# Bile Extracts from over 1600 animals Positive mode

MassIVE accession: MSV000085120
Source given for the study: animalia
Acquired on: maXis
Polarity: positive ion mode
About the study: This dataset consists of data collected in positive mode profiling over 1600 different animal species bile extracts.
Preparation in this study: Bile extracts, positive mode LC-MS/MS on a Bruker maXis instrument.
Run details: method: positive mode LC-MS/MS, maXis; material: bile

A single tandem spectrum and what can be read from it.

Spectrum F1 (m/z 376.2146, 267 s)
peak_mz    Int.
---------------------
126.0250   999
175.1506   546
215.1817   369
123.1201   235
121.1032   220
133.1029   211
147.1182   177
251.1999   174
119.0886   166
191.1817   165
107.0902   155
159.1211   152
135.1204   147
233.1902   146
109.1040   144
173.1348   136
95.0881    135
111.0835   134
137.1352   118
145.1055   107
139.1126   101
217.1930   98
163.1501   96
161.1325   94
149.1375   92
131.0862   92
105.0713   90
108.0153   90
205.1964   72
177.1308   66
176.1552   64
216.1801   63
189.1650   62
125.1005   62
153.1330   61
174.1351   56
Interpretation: Tentative composition C18H34NO5S+. Estimated probability 0.54.
Fragment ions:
  251.1999 C16H27O2+
  233.1902 C16H25O+
  216.1801 C12H26NS+
  205.1964 C15H25+
  191.1817 C14H23+
  189.1650 C14H21+
  177.1308 C9H21OS+
  163.1501 C12H19+
  161.1325 C12H17+
  159.1211 C9H19S+
  147.1182 C11H15+
  145.1055 C8H17S+
  139.1126 C9H15O+
  133.1029 C10H13+
  131.0862 C10H11+
  121.1032 C9H13+
  119.0886 C6H15S+
  105.0713 C8H9+
